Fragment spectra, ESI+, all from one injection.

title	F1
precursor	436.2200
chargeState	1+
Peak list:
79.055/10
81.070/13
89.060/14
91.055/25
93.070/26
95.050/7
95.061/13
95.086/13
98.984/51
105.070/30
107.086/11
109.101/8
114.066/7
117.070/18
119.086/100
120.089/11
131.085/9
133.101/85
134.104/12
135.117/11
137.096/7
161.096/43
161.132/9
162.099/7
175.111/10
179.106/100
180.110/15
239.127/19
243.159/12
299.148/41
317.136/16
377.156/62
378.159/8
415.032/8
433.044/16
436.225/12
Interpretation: By mass alone: 161.132 C12H17+, 135.117 C10H15+, 131.085 C10H11+, 119.086 C9H11+, 117.070 C9H9+, 109.101 C8H13+, 107.086 C8H11+, 105.070 C8H9+, 95.086 C7H11+, 95.061 C5H7N2+, 95.050 C6H7O+, 93.070 C7H9+, 91.055 C7H7+, 89.060 C4H9O2+, 81.070 C6H9+, 79.055 C6H7+. Commonly read as 91.055 (benzyl or tropylium), though other structures fit. Eluted at 3.8 min.

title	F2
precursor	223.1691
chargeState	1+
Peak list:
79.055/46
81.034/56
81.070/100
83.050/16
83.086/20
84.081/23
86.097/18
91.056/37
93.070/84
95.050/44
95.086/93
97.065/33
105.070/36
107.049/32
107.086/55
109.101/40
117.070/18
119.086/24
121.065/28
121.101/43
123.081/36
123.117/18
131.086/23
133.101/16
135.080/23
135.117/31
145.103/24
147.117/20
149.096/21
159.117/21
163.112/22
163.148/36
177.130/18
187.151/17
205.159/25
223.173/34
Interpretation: Neutral losses: H2O to 205.159, C2H4O2 to 163.148. By mass alone: 163.148 C12H19+, 147.117 C11H15+, 135.117 C10H15+, 123.117 C9H15+, 121.101 C9H13+, 119.086 C9H11+, 109.101 C8H13+, 107.086 C8H11+, 105.070 C8H9+, 97.065 C6H9O+, 95.086 C7H11+, 95.050 C6H7O+, 93.070 C7H9+, 86.097 C5H12N+, 83.086 C6H11+, 83.050 C5H7O+, 81.070 C6H9+, 81.034 C5H5O+, 79.055 C6H7+. Commonly read as 86.097 (leucine or isoleucine immonium), though other structures fit. Eluted at 4.0 min.

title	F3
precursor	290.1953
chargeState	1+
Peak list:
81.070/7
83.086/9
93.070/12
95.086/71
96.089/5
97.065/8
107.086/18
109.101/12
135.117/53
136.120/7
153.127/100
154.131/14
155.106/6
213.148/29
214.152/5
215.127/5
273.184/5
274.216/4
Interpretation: Ion C14H28NO5+, likely [M+NH4]+ of C14H24O5; structure open. (p = 0.80). Eluted at 4.0 min.
Assigned peaks: 215.127 C11H19O4+ (C3H9NO lost) | 213.148 C12H21O3+ (C2H7NO2 lost) | 155.106 C9H15O2+ | 153.127 C10H17O+ | 135.117 C10H15+ | 109.101 C8H13+ | 107.086 C8H11+ | 97.065 C6H9O+ | 95.086 C7H11+ | 93.070 C7H9+ | 83.086 C6H11+ | 81.070 C6H9+

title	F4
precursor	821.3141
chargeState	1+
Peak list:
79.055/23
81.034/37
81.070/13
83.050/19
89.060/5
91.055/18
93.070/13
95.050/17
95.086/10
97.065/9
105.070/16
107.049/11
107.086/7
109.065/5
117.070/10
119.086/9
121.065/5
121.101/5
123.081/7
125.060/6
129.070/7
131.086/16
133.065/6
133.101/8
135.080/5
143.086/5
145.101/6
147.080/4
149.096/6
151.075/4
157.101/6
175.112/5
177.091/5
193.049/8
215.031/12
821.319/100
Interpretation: Best ion formula, uncertain: C38H54NaO18+. Another ion of the same compound would help confirm this. (p = 0.74). Eluted at 4.1 min.
Assigned peaks: 821.319 precursor | 215.031 C10H8NaO4+ | 193.049 C10H9O4+ | 177.091 C11H13O2+ | 175.112 C12H15O+ | 157.101 C12H13+ | 151.075 C9H11O2+ | 149.096 C10H13O+ | 147.080 C10H11O+ | 145.101 C11H13+ | 143.086 C11H11+ | 135.080 C9H11O+ | 133.065 C9H9O+ | 131.086 C10H11+ | 129.070 C10H9+ | 125.060 C7H9O2+ | 123.081 C8H11O+ | 121.101 C9H13+ | 121.065 C8H9O+ | 119.086 C9H11+ | 117.070 C9H9+ | 109.065 C7H9O+ | 107.086 C8H11+ | 107.049 C7H7O+ | 105.070 C8H9+ | 97.065 C6H9O+ | 95.086 C7H11+ | 95.050 C6H7O+ | 93.070 C7H9+ | 91.055 C7H7+ | 89.060 C4H9O2+ | 83.050 C5H7O+ | 81.070 C6H9+ | 81.034 C5H5O+ | 79.055 C6H7+

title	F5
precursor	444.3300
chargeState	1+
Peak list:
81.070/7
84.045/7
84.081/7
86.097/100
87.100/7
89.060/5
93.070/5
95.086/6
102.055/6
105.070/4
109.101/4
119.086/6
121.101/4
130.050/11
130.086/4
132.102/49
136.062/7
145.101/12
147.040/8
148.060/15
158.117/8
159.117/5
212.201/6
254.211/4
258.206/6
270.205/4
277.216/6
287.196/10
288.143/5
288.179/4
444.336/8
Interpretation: Ion C24H46NO6+, likely [M+H]+ of C24H45NO6; structure open. (p = 0.82). Eluted at 4.1 min.
Assigned peaks: 444.336 precursor | 270.205 C15H28NO3+ | 258.206 C14H28NO3+ | 254.211 C15H28NO2+ | 212.201 C13H26NO+ | 159.117 C12H15+ | 158.117 C8H16NO2+ | 148.060 C5H10NO4+ | 145.101 C11H13+ | 136.062 C4H10NO4+ | 132.102 C6H14NO2+ | 130.086 C6H12NO2+ | 130.050 C5H8NO3+ | 121.101 C9H13+ | 119.086 C9H11+ | 109.101 C8H13+ | 105.070 C8H9+ | 102.055 C4H8NO2+ | 95.086 C7H11+ | 93.070 C7H9+ | 86.097 C5H12N+ | 84.081 C5H10N+ | 84.045 C4H6NO+ | 81.070 C6H9+

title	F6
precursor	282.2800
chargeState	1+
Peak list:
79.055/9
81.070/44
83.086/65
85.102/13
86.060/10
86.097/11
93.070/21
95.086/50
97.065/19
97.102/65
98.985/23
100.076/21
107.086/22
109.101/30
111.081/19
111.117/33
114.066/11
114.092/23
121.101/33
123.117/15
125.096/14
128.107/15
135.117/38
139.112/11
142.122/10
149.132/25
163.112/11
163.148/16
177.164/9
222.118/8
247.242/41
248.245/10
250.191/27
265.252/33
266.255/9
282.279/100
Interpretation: A weak lead: FA 18:1 amide, C18H35NO, [M+H]+. (p = 0.62). Eluted at 4.1 min.
Assigned peaks: 282.279 precursor | 265.252 C18H33O+ (NH3 lost) | 247.242 C18H31+ (H2O + NH3 lost) | 149.132 C11H17+ | 142.122 C8H16NO+ | 139.112 C9H15O+ | 135.117 C10H15+ | 128.107 C7H14NO+ | 125.096 C8H13O+ | 123.117 C9H15+ | 121.101 C9H13+ | 114.092 C6H12NO+ | 111.117 C8H15+ | 111.081 C7H11O+ | 109.101 C8H13+ | 107.086 C8H11+ | 100.076 C5H10NO+ | 97.102 C7H13+ | 97.065 C6H9O+ | 95.086 C7H11+ | 93.070 C7H9+ | 86.097 C5H12N+ | 86.060 C4H8NO+ | 85.102 C6H13+ | 83.086 C6H11+ | 81.070 C6H9+ | 79.055 C6H7+

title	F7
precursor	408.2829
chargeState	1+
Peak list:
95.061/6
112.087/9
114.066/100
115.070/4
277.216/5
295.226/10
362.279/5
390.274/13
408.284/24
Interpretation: Candidate ion formulas, none certain: C22H38N3O4+ (88% of fragment height). Neutral losses: H2O to 390.274. By mass alone: 95.061 C5H7N2+. Eluted at 4.1 min.

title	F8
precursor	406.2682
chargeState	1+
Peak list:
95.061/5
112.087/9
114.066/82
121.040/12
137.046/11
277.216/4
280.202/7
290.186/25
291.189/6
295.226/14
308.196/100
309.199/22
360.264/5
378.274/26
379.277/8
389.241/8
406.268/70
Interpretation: Best ion formula, uncertain: C22H36N3O4+. (p = 0.63). Eluted at 4.2 min.
Assigned peaks: 406.268 precursor | 378.274 C21H36N3O3+ (CO lost) | 360.264 C21H34N3O2+ (CH2O2 lost) | 308.196 C16H26N3O3+ (C6H10O lost) | 295.226 C18H31O3+ | 290.186 C16H24N3O2+ | 280.202 C15H26N3O2+ | 277.216 C18H29O2+ | 121.040 C6H5N2O+ | 114.066 C4H8N3O+ | 112.087 C5H10N3+ | 95.061 C5H7N2+

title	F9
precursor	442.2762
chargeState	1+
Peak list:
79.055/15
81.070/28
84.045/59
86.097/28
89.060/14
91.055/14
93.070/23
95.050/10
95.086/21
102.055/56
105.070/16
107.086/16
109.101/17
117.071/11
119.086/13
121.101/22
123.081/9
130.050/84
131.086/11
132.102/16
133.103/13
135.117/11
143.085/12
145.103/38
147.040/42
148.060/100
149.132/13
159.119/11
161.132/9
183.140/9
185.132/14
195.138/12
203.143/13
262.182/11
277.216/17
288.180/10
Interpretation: Ion C23H40NO7+, likely [M+H]+ of C23H39NO7; structure open. (p = 0.71). Eluted at 4.3 min.
Assigned peaks: 288.180 C14H26NO5+ | 277.216 C18H29O2+ | 203.143 C14H19O+ | 195.138 C12H19O2+ | 185.132 C14H17+ | 161.132 C12H17+ | 149.132 C11H17+ | 148.060 C5H10NO4+ | 143.085 C11H11+ | 135.117 C10H15+ | 132.102 C6H14NO2+ | 131.086 C10H11+ | 130.050 C5H8NO3+ | 123.081 C8H11O+ | 121.101 C9H13+ | 119.086 C9H11+ | 109.101 C8H13+ | 107.086 C8H11+ | 105.070 C8H9+ | 102.055 C4H8NO2+ | 95.086 C7H11+ | 95.050 C6H7O+ | 93.070 C7H9+ | 91.055 C7H7+ | 89.060 C4H9O2+ | 86.097 C5H12N+ | 84.045 C4H6NO+ | 81.070 C6H9+ | 79.055 C6H7+

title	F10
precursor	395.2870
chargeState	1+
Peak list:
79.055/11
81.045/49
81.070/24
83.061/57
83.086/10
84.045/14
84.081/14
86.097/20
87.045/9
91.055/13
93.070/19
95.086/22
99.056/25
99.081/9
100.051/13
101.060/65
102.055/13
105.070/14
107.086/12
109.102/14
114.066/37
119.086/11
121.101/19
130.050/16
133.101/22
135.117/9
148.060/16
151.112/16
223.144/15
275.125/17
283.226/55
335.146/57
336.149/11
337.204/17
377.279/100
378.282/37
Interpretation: Candidate ion formulas, none certain: C20H40N2NaO4+ (75% of fragment height). Neutral losses: H2O to 377.279. By mass alone: 135.117 C10H15+, 130.050 C5H8NO3+, 121.101 C9H13+, 119.086 C9H11+, 109.102 C8H13+, 107.086 C8H11+, 105.070 C8H9+, 102.055 C4H8NO2+, 101.060 C5H9O2+, 99.081 C6H11O+, 99.056 C4H7N2O+, 95.086 C7H11+, 93.070 C7H9+, 91.055 C7H7+, 87.045 C4H7O2+, 86.097 C5H12N+, 84.081 C5H10N+, 84.045 C4H6NO+, 83.086 C6H11+, 83.061 C4H7N2+, 81.070 C6H9+, 81.045 C4H5N2+, 79.055 C6H7+. Commonly read as 86.097 (leucine or isoleucine immonium), though other structures fit. Eluted at 4.4 min.

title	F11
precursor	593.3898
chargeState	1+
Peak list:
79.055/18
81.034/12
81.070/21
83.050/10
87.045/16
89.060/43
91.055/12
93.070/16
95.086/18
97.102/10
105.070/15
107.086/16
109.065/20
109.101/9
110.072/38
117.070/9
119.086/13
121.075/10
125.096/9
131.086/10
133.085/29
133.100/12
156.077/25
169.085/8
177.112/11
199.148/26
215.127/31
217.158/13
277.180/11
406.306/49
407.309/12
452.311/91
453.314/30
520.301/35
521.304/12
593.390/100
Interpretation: Candidate ion formulas, none certain: C31H53N4O7+ (100% of fragment height). By mass alone: 156.077 C6H10N3O2+, 131.086 C10H11+, 119.086 C9H11+, 117.070 C9H9+, 109.101 C8H13+, 109.065 C7H9O+, 107.086 C8H11+, 105.070 C8H9+, 97.102 C7H13+, 95.086 C7H11+, 93.070 C7H9+, 91.055 C7H7+, 89.060 C4H9O2+, 87.045 C4H7O2+, 83.050 C5H7O+, 81.070 C6H9+, 81.034 C5H5O+, 79.055 C6H7+. Commonly read as 89.060 (polyethylene glycol unit), though other structures fit. Eluted at 4.4 min.

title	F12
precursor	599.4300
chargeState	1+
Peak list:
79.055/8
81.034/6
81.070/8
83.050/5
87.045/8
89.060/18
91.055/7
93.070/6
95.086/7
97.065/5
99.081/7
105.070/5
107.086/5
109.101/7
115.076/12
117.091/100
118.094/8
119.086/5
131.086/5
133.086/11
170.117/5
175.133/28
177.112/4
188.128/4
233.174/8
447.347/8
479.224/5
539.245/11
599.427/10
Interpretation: By mass alone: 119.086 C9H11+, 109.101 C8H13+, 105.070 C8H9+, 99.081 C6H11O+, 95.086 C7H11+, 93.070 C7H9+, 91.055 C7H7+, 89.060 C4H9O2+, 87.045 C4H7O2+, 81.070 C6H9+, 81.034 C5H5O+, 79.055 C6H7+. Commonly read as 89.060 (polyethylene glycol unit), though other structures fit. Eluted at 4.5 min.

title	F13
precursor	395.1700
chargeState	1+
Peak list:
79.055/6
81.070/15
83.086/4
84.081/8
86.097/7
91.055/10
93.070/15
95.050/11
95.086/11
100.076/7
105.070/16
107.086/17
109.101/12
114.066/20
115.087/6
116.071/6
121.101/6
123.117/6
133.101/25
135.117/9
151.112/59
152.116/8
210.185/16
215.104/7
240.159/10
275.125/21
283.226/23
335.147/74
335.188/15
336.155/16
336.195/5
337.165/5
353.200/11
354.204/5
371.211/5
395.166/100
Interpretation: By mass alone: 135.117 C10H15+, 123.117 C9H15+, 121.101 C9H13+, 116.071 C5H10NO2+, 115.087 C5H11N2O+, 109.101 C8H13+, 107.086 C8H11+, 105.070 C8H9+, 100.076 C5H10NO+, 95.086 C7H11+, 95.050 C6H7O+, 93.070 C7H9+, 91.055 C7H7+, 86.097 C5H12N+, 84.081 C5H10N+, 83.086 C6H11+, 81.070 C6H9+, 79.055 C6H7+. Eluted at 4.5 min.

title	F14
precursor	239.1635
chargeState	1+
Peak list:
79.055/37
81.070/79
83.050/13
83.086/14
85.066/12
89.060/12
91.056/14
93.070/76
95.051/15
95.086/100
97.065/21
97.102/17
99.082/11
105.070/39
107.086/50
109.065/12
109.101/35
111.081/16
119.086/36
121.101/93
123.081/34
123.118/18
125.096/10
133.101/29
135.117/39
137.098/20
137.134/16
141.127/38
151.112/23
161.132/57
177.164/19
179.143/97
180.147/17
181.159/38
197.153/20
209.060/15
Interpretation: Candidate ion formulas, none certain: C14H23O3+ (97% of fragment height). Under C14H23O3+: assigned ions: 197.153 C12H21O2+, 181.159 C12H21O+, 179.143 C12H19O+, 177.164 C13H21+, 161.132 C12H17+, 151.112 C10H15O+, 141.127 C9H17O+, 135.117 C10H15+, 125.096 C8H13O+, 123.081 C8H11O+, 121.101 C9H13+, 119.086 C9H11+, 111.081 C7H11O+, 109.101 C8H13+, 109.065 C7H9O+, 107.086 C8H11+, 105.070 C8H9+, 97.102 C7H13+, 97.065 C6H9O+, 95.086 C7H11+, 93.070 C7H9+, 83.086 C6H11+, 83.050 C5H7O+, 81.070 C6H9+, 79.055 C6H7+. Neutral losses: C2H2O to 197.153, C2H4O2 to 179.143. Eluted at 4.5 min.

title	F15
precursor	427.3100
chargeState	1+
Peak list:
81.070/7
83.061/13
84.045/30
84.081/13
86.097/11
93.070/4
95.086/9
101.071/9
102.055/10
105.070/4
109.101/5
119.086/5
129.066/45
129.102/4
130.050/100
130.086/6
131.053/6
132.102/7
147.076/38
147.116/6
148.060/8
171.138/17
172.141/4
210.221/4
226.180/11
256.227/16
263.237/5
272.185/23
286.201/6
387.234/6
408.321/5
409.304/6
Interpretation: By mass alone: 147.116 C11H15+, 147.076 C5H11N2O3+, 130.050 C5H8NO3+, 129.066 C5H9N2O2+, 109.101 C8H13+, 102.055 C4H8NO2+, 101.071 C4H9N2O+, 95.086 C7H11+, 86.097 C5H12N+, 84.081 C5H10N+, 84.045 C4H6NO+, 83.061 C4H7N2+, 81.070 C6H9+. Commonly read as 84.045 (glutamate or glutamine fragment), though other structures fit. Eluted at 4.5 min.

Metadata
Source: Homo sapiens
Instrument: Q Exactive
Preparation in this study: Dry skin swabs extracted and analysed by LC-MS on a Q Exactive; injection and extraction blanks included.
Run details: time: 14 days since placement; clinical group: post rupture; material: skin swab, left hip (dry swab)
Data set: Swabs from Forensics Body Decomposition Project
